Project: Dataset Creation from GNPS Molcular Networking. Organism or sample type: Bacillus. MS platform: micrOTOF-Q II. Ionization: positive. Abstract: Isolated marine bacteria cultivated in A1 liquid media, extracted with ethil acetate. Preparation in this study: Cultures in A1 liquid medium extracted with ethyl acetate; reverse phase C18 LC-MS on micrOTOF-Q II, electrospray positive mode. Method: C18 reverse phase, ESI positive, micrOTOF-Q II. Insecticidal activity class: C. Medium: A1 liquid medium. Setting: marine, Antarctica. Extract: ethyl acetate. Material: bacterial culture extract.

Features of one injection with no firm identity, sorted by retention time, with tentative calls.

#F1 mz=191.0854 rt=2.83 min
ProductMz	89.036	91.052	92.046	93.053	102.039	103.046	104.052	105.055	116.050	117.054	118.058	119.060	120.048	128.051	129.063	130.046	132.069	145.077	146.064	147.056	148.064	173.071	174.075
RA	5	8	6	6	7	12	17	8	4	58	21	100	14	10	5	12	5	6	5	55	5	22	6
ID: Low-mass fragments fit 93.053 C3H9O3+. Formula candidates: C8H16O3P+ 0.26. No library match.

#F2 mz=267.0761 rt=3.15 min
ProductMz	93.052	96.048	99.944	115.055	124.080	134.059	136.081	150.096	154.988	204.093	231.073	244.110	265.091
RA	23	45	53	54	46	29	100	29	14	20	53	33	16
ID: The ion is C10H16N2NaO3S+. Another ion of the same compound would help confirm this.

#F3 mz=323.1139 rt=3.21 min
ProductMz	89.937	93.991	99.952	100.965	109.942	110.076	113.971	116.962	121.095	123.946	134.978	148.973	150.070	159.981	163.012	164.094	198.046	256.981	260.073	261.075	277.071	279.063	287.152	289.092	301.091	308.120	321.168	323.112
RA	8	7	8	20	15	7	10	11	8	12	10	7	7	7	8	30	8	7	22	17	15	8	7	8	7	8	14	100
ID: Mass differences fit C2H6O to 277.071. Low-mass fragments fit 121.095 C4H13N2O2+. No confident formula. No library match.

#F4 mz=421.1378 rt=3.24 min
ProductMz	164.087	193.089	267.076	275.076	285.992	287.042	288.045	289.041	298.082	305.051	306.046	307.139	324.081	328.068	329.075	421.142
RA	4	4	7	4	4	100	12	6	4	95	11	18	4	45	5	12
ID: Reads as metal adduct ion.

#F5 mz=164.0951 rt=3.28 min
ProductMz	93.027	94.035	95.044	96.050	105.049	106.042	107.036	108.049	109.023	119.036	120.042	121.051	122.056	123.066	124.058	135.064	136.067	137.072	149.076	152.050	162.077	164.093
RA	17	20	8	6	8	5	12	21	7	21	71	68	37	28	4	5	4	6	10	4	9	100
assignment	-	-	-	-	-	-	C4H3N4+ loss of C3H7N	-	-	C5H3N4+ loss of C2H7N	-	C5H5N4+ loss of C2H5N	-	C5H7N4+ loss of C2H3N	-	-	-	-	-	-	-	C7H10N5+ (precursor)
ID: Best ion formula, uncertain: C7H10N5+.

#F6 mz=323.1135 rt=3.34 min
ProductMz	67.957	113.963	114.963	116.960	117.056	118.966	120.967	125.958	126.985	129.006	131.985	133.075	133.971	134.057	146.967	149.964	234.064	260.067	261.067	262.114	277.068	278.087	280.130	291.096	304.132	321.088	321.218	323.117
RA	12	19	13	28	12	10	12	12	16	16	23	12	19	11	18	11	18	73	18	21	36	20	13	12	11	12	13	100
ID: Mass differences fit C2H6O to 277.068. No confident formula. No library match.

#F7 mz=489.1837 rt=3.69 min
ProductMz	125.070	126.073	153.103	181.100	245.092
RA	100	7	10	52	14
assignment	C6H9N2O+	-	C8H13N2O+	-	-
ID: Best ion formula, uncertain: C20H33N4O6S2+.
Chance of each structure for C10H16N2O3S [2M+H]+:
- Cyclo(L-Pro-OMet), C[S+]([O-])CCC1NC(=O)C2CCCN2C1=O: 0.30
- none of these: 0.70

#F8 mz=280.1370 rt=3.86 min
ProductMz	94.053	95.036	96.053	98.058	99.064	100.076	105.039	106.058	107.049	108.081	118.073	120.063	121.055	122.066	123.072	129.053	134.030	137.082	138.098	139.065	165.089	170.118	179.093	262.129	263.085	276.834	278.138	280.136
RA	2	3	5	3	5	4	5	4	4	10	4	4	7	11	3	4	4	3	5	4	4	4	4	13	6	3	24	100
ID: Low-mass fragments fit 120.063 C4H10NO3+, 108.081 C7H10N+. No confident formula. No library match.

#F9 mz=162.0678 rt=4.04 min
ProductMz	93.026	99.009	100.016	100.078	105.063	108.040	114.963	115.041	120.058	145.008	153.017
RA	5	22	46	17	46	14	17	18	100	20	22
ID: Best ion formula, uncertain: C8H8N3O+. A better scan would help confirm this. Some main peaks are unassigned, so the spectrum may be mixed.

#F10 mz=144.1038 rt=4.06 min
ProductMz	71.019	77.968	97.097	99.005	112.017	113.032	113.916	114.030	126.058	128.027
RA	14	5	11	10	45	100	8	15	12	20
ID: The ion is C7H14NO2+. A better scan would help confirm this. Some main peaks are unassigned, so the spectrum may be mixed.

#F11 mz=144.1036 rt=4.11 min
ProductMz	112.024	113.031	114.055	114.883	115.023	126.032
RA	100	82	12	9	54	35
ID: The ion is C7H14NO2+. Some main peaks are unassigned, so the spectrum may be mixed.

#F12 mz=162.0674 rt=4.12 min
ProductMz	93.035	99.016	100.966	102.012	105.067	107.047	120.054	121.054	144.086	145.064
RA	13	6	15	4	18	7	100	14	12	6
assignment	-	-	-	-	-	-	C6H6N3+ loss of C2H2O	-	-	-
ID: C8H8N3O+; most likely C8H7N3O as [M+H]+. No structure assigned. A better scan would help confirm this.

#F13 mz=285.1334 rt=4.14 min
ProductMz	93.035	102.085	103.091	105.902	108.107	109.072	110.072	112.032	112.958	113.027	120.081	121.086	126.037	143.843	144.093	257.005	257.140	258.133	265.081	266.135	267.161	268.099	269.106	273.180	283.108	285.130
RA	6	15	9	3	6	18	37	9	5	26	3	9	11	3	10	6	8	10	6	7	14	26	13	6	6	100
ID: Best ion formula, uncertain: C15H17N4O2+. A better scan would help confirm this.

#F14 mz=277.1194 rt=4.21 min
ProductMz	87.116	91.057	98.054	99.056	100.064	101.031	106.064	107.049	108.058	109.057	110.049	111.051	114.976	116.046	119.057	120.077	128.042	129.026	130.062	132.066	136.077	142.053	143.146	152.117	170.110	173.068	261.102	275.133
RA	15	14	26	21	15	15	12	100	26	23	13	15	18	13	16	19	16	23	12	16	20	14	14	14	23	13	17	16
assignment	-	-	-	C4H7N2O+	-	-	C7H8N+	C7H7O+	-	-	-	-	-	-	-	-	-	-	-	C5H10NO3+	C8H10NO+	-	-	-	-	-	-	-
ID: [M+H]+ of C14H16N2O4; a weak lead is cyclo(3-Hydroxy-Pro-Tyr), O=C1NC(Cc2ccc(O)cc2)C(=O)N2CC(O)CC12 or something close to it. Class: Carboxylic acids and derivatives. A better scan would help confirm this.
Chance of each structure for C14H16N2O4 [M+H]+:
- cyclo(3-Hydroxy-Pro-Tyr), O=C1NC(Cc2ccc(O)cc2)C(=O)N2CC(O)CC12: 0.35
- none of these: 0.65

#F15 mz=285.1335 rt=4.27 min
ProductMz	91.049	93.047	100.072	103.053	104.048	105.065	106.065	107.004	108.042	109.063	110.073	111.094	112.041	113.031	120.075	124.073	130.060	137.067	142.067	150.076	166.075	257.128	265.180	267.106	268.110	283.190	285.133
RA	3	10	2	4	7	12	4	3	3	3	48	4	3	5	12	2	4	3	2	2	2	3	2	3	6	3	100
assignment	C2H7N2O2+	-	-	C8H7+	C7H6N+	C3H9N2O2+	C7H8N+	-	-	C7H9O+	-	-	-	-	C3H10N3O2+	-	C4H8N3O2+	-	-	-	-	-	-	-	-	-	C15H17N4O2+ (precursor)
ID: Best ion formula, uncertain: C15H17N4O2+. A better scan would help confirm this.
Chance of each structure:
- Phe-his, NC(Cc1ccccc1)C(=O)NC(Cc1cnc[nH]1)C(=O)O as [M+H-H2O]+: 0.24
- CYCLO(-HIS-PHE), O=C1NC(Cc2cnc[nH]2)C(=O)NC1Cc1ccccc1 as [M+H]+: 0.23
- none of these: 0.53

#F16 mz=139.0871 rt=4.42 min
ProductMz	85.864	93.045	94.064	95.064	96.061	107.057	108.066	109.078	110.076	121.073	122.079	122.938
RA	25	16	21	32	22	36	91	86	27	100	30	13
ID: The ion is C7H11N2O+. A better scan would help confirm this.

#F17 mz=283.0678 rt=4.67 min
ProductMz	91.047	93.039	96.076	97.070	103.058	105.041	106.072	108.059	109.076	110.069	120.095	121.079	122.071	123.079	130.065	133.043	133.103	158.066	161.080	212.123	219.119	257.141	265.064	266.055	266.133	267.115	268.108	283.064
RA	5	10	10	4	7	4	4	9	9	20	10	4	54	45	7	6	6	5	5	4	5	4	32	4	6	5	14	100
assignment	-	-	-	-	C5H11S+	-	-	-	C6H9N2+	C5H8N3+	-	-	C6H8N3+	C8H11O+	C9H8N+	C4H9N2OS+	-	-	C8H9N4+	-	-	-	-	-	-	-	-	C11H15N4OS2+ (precursor)
ID: C11H15N4OS2+; most likely C11H14N4OS2 as [M+H]+. No structure assigned. A better scan would help confirm this.
Chance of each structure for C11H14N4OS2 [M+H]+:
- Cc1ncc(Cn2c(C)c(CO)sc2=S)c(N)n1 (in silico): 0.19
- none of these: 0.81

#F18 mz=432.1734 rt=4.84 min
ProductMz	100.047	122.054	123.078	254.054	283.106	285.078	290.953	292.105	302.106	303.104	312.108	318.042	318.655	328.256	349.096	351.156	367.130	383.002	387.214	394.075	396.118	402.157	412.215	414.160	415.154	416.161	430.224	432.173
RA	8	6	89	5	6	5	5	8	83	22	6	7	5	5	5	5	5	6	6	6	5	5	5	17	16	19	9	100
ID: Mass differences fit H2O to 414.160. Formula candidates: C19H27N3NaO7+ 0.11. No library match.

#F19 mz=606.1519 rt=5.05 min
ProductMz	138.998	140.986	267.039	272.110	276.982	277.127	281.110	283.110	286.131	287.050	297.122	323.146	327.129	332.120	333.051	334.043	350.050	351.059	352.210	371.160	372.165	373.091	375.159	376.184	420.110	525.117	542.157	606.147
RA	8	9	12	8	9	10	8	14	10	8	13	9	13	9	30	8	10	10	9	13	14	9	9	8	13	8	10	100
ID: Formula candidates: C24H32NO15S+ 0.14. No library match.
